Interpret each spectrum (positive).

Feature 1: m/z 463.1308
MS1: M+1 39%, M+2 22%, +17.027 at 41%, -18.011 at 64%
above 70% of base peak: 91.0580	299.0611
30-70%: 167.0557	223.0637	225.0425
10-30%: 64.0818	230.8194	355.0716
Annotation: Tentative composition C23H22F3N2O3S+. Likely class: Organooxygen compounds. (p = 0.90). RT 1 s.
Peak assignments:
91.0580 = C4H11S+

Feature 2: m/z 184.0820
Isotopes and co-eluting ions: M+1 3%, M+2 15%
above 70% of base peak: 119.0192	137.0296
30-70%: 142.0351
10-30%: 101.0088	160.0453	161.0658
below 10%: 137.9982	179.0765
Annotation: Probably not a sample metabolite as such: magnesium adduct ion, MgC7H14NO3+. (p = 0.67). RT 9 s.

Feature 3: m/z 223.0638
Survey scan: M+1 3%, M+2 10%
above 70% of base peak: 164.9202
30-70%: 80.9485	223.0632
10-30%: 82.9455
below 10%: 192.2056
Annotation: Likely inorganic or metal-containing ion. This scan alone may not settle the call. (p = 0.78). RT 10 s.

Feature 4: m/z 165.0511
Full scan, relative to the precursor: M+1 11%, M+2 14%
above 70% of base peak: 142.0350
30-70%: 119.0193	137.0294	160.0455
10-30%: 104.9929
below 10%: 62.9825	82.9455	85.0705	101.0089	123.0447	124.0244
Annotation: Probably not a sample metabolite as such: magnesium adduct ion, MgC6H9N2O2+. (p = 0.51). RT 10 s.

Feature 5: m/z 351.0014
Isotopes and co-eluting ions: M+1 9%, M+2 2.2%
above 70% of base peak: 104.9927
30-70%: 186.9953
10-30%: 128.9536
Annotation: Probably not a sample metabolite as such: salt cluster ion, C8H12O8Na5+. (p = 0.97). RT 12 s.

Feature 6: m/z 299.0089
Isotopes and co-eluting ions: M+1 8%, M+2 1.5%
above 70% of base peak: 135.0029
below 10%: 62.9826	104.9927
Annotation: Ranked ion formulas (unconfirmed): C7H12N2O7PS+ (score 0.08, explains 68%). RT 12 s.

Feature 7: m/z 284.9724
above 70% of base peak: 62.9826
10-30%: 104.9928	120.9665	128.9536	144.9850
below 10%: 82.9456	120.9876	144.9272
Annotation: Likely inorganic or metal-containing ion. (p = 0.80) The spectrum may be mixed. RT 13 s.

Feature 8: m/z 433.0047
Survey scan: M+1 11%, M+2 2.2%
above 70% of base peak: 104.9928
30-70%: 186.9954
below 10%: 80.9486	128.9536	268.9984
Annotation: Probably not a sample metabolite as such: salt cluster ion, C10H15O10Na6+. (p = 0.87). RT 14 s.

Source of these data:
Species: Homo sapiens
Mass spectrometer: Thermo Scientific Q Exactive Orbitrap
Study design: Phase I dose-escalation trial of intracerebroventricular transplantation of allogeneic neural stem cells in patients with secondary progressive multiple sclerosis. CSF was profiled by metabolomics and lipidomics at run-in and at follow-up times after transplantation to see time and dose responses.
Material: cerebrospinal fluid
Treatment: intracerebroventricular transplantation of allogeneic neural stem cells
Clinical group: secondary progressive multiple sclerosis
Time: run-in end (before transplantation)
Method: lipidomics positive mode
Project: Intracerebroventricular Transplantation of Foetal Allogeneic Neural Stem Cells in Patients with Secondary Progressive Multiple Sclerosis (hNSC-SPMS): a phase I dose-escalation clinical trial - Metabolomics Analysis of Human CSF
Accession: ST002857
